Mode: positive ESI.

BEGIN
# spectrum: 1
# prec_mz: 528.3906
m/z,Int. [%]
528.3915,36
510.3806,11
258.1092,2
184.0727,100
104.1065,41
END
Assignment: Neutral losses: H2O to 510.3806. Small ions: 104.1065 C5H14NO+. Retention time: 7.6 min.

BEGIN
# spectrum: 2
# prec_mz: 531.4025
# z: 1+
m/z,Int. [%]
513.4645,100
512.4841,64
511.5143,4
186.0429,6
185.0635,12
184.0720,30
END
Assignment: Best ion formula, uncertain: C33H55O5+. A better scan would help confirm this. Some main peaks are unassigned, so the spectrum may be mixed. Retention time: 7.7 min.

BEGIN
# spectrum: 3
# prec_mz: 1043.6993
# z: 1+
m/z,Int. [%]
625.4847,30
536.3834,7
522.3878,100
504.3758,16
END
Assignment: The ion is C52H105N2O14P2+. A better scan would help confirm this. Some main peaks are unassigned, so the spectrum may be mixed. Retention time: 7.7 min.

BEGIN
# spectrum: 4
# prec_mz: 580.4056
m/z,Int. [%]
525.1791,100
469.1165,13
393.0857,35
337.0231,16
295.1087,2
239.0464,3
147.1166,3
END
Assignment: Best ion formula, uncertain: C28H59N3O7P+. A better scan would help confirm this. Some main peaks are unassigned, so the spectrum may be mixed. Retention time: 7.7 min.

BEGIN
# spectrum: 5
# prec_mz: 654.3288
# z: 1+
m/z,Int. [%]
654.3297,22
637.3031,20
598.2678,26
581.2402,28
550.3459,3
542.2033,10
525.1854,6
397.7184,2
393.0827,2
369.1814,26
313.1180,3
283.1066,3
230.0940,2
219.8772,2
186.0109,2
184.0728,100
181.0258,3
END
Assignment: Best ion formula, uncertain: C33H54NO8P2+. Retention time: 7.7 min.
Peak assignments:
184.0728 = C5H15NO4P+
369.1814 = C19H30O5P+
542.2033 = C25H38NO8P2+
581.2402 = C29H43O8P2+
598.2678 = C29H46NO8P2+
637.3031 = C33H51O8P2+
654.3297 = precursor

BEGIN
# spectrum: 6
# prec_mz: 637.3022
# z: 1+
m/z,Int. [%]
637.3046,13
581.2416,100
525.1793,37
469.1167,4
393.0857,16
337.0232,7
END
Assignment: Best ion formula, uncertain: C33H51O8P2+. This ion alone may not settle the call. Retention time: 7.8 min.
Peak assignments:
337.0232 = C11H15O8P2+
393.0857 = C15H23O8P2+
469.1167 = C21H27O8P2+
525.1793 = C25H35O8P2+
581.2416 = C29H43O8P2+
637.3046 = precursor

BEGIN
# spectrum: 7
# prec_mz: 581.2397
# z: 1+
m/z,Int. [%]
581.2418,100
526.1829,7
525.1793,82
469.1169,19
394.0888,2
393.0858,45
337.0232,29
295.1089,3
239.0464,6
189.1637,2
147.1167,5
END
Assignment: Neutral losses: C4H8 to 525.1793. Small ions: 147.1167 C11H15+. Retention time: 7.9 min.

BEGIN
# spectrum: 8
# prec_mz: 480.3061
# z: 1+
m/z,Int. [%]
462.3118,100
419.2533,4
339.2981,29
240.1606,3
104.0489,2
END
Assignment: The ion is C23H47NO7P+. A better scan would help confirm this. Some main peaks are unassigned, so the spectrum may be mixed. Retention time: 7.9 min.

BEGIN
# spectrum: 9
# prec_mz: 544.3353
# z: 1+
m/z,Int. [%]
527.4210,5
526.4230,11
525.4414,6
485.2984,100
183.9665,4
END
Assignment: C26H52NNaO7P+; most likely C26H52NO7P as [M+Na]+. No structure assigned. Likely class: Glycerophospholipids. A better scan would help confirm this. Retention time: 8.0 min.
Peak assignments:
485.2984 = C24H47NaO6P+

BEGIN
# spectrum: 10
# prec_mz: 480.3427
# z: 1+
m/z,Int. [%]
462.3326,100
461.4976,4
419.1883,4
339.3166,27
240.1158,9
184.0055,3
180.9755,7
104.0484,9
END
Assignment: Best ion formula, uncertain: C24H51NO6P+. Retention time: 8.0 min.
Peak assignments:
104.0484 = C7H6N+
462.3326 = C24H49NO5P+

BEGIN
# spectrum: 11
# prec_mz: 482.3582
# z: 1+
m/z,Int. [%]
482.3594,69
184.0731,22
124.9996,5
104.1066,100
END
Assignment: Probably LPC O-16:0, C24H52NO6P, as [M+H]+. Retention time: 8.1 min.
Peak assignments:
104.1066 = C5H14NO+
124.9996 = C2H6O4P+
184.0731 = C5H15NO4P+
482.3594 = precursor

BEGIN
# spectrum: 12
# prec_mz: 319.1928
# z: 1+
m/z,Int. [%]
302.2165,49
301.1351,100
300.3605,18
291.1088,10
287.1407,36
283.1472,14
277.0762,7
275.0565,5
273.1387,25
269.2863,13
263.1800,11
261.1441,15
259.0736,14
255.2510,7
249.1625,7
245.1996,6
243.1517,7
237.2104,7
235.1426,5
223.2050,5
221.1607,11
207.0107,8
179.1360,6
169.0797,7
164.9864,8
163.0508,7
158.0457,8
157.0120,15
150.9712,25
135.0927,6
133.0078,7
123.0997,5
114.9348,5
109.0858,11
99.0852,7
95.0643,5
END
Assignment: Best ion formula, uncertain: C15H28NO6+. What was isolated is the M+1 isotope of that ion. Retention time: 8.2 min.

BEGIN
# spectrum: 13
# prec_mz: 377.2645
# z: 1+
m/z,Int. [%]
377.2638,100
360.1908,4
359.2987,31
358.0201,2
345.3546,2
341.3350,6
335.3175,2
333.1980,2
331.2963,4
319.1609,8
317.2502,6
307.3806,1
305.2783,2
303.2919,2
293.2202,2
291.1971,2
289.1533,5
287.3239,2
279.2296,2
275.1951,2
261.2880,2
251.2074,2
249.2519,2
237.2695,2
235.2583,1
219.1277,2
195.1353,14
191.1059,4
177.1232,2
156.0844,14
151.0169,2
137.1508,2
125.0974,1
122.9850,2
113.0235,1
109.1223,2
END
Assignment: Best ion formula, uncertain: C21H38NaO4+. This ion alone may not settle the call. Retention time: 8.4 min.

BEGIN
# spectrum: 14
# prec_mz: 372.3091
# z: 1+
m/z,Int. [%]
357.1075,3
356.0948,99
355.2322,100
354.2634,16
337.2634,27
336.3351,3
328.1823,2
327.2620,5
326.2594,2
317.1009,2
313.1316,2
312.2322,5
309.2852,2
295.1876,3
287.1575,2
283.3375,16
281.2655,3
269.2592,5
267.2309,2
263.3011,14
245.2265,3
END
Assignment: Best ion formula, uncertain: C21H42NO4+. Some main peaks are unassigned, so the spectrum may be mixed. Retention time: 8.5 min.

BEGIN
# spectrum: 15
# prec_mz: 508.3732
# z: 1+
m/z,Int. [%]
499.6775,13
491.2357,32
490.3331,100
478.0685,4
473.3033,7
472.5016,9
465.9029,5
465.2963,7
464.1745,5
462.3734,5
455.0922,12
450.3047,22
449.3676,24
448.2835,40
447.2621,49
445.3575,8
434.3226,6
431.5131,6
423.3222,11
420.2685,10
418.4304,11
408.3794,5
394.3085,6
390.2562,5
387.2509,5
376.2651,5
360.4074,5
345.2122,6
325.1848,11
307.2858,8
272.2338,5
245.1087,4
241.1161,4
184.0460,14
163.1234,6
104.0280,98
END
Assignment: Best ion formula, uncertain: C26H55NO6P+. Some main peaks are unassigned, so the spectrum may be mixed. Retention time: 8.5 min.

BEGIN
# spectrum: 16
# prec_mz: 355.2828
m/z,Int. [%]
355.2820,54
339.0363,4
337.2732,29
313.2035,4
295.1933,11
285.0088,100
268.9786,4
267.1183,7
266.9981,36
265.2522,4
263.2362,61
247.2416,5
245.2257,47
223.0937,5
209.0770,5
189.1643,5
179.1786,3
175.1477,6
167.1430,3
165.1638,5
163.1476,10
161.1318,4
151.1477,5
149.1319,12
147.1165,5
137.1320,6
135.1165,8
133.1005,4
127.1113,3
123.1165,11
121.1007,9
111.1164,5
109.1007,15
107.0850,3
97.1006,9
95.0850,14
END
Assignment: The ion is C21H39O4+. Retention time: 8.5 min.
Peak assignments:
95.0850 = C7H11+
97.1006 = C7H13+
109.1007 = C8H13+
111.1164 = C8H15+
121.1007 = C9H13+
123.1165 = C9H15+
135.1165 = C10H15+
137.1320 = C10H17+
147.1165 = C11H15+
149.1319 = C11H17+
151.1477 = C11H19+
161.1318 = C12H17+
163.1476 = C12H19+
165.1638 = C12H21+
175.1477 = C13H19+
189.1643 = C14H21+
245.2257 = C18H29+
247.2416 = C18H31+
263.2362 = C18H31O+
265.2522 = C18H33O+
337.2732 = C21H37O3+
355.2820 = precursor

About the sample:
Instrument: LTQ Velos ETD
Study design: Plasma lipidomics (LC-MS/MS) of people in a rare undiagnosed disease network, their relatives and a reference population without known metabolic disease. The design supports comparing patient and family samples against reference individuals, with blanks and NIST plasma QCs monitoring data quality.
Method: LC-MS/MS lipidomics positive mode
Run type: pooled QC
Project: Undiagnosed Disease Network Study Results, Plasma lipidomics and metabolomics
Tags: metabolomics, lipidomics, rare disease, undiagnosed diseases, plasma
